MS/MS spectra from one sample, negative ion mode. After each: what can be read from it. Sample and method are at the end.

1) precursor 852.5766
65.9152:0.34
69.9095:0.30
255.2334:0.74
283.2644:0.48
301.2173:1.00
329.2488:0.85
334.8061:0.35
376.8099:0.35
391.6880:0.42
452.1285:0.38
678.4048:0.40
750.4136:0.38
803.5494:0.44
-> Probably PC 38:5, C46H82NO8P, as [M+HCOO]-. It comes off at 12.1 min. Collision energy 30.

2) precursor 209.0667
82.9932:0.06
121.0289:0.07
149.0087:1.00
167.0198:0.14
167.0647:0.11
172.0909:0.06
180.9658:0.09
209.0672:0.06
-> Best ion formula, uncertain: C7H13O7-. It comes off at 12.1 min. Collision energy 30.
Annotated peaks: m/z 149.0087 C4H5O6- | m/z 167.0198 C4H7O7- | m/z 209.0672 precursor

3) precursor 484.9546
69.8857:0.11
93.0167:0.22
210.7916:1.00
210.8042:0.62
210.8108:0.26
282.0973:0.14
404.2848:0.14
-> Reads as inorganic or metal-containing ion. It comes off at 12.1 min. Collision energy 30.

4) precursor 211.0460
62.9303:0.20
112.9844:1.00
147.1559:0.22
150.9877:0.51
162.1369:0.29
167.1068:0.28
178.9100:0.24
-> Reads as inorganic or metal-containing ion. It comes off at 12.1 min. Collision energy 30.

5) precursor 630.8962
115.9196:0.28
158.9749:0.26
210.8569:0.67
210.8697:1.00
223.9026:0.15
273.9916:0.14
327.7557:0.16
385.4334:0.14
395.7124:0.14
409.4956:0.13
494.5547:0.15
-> Reads as inorganic or metal-containing ion. It comes off at 12.1 min. Collision energy 30.

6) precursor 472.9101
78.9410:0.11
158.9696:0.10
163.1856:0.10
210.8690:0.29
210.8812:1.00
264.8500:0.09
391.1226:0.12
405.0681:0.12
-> Reads as inorganic or metal-containing ion. The spectrum may be mixed. It comes off at 12.1 min. Collision energy 30.

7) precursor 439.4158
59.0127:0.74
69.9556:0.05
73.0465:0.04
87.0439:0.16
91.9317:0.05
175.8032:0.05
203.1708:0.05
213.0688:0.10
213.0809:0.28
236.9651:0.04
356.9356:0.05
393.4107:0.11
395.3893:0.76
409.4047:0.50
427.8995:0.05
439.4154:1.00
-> Best ion formula, uncertain: C28H55O3-. The call may need more than this one scan. It comes off at 12.2 min. Collision energy 30.
Annotated peaks: m/z 59.0127 C2H3O2- | m/z 395.3893 C26H51O2- | m/z 409.4047 C27H53O2- | m/z 439.4154 precursor

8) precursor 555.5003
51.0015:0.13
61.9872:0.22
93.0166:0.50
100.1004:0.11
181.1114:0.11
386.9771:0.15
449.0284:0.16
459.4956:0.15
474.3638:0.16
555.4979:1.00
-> Best ion formula, uncertain: C34H67O5-. This ion alone may not settle the call. Some main peaks are unassigned, so the spectrum may be mixed. The spectrum may be mixed. It comes off at 12.2 min. Collision energy 30.

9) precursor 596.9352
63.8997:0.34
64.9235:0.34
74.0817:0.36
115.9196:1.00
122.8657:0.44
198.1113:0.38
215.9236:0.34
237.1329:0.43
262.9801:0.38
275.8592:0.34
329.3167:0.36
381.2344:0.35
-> Reads as inorganic or metal-containing ion. It comes off at 12.2 min. Collision energy 30.

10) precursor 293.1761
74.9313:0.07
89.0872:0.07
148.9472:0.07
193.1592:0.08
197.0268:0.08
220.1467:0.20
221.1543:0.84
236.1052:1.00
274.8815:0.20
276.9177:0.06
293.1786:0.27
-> [M-H]- of C17H26O4; a weak lead is CC(C)(C)C1=CC(O)(CCC(=O)O)C=C(C(C)(C)C)C1=O or something close to it. It comes off at 12.2 min. Collision energy 30.
Annotated peaks: m/z 193.1592 C13H21O- | m/z 220.1467 C14H20O2-• | m/z 221.1543 C14H21O2- | m/z 236.1052 C13H16O4-• | m/z 293.1786 precursor
Possible structures for C17H26O4 [M-H]- (probability): CC(C)(C)C1=CC(O)(CCC(=O)O)C=C(C(C)(C)C)C1=O (0.33) | 2-(3,5-ditert-butyl-4-hydroxyphenoxy)propanoic acid, CC(Oc1cc(C(C)(C)C)c(O)c(C(C)(C)C)c1)C(=O)O (0.10) | something else (0.57)

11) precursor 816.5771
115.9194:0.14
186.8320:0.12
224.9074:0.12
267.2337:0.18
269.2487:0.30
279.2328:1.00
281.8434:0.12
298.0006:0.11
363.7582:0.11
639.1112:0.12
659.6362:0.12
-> Best ion formula, uncertain: C44H83NO10P-. It comes off at 12.2 min. Collision energy 30.
Annotated peaks: m/z 269.2487 C17H33O2- | m/z 279.2328 C18H31O2-

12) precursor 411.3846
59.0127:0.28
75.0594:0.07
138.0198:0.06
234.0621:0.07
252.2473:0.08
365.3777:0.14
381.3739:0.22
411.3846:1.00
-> Neutral losses: CH2O to 381.3739, CH2O2 to 365.3777. It comes off at 12.2 min. Collision energy 30.

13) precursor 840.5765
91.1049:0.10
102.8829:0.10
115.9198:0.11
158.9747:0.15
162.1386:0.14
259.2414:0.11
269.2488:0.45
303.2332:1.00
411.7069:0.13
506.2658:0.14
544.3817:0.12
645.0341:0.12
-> Best ion formula, uncertain: C46H83NO10P-. It comes off at 12.3 min. Collision energy 30.
Annotated peaks: m/z 269.2488 C17H33O2- | m/z 303.2332 C20H31O2-

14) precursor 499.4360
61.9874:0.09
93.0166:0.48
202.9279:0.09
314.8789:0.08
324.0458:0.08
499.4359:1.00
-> Best ion formula, uncertain: C30H59O5-. This ion alone may not settle the call. It comes off at 12.3 min. Collision energy 30.

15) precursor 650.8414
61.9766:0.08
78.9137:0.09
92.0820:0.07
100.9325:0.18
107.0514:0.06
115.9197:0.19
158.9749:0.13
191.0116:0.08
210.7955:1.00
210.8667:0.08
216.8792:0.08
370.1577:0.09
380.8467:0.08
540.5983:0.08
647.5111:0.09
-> Reads as inorganic or metal-containing ion. It comes off at 12.3 min. Collision energy 30.

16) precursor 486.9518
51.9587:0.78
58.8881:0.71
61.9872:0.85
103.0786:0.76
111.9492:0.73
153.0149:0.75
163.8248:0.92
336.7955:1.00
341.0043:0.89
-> Reads as inorganic or metal-containing ion. The spectrum may be mixed. It comes off at 12.3 min. Collision energy 30.

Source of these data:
Instrument: Thermo Q Exactive HF-X Orbitrap
Method: reversed phase C30, polarity switching
Run type: pooled QC
This injection: sample source: Plasma VLDL Fraction; material: Blood (plasma); chromatography: Reversed phase; Thermo Accucore C30 (150 x 2.1 mm, 2.6 µm)
Study: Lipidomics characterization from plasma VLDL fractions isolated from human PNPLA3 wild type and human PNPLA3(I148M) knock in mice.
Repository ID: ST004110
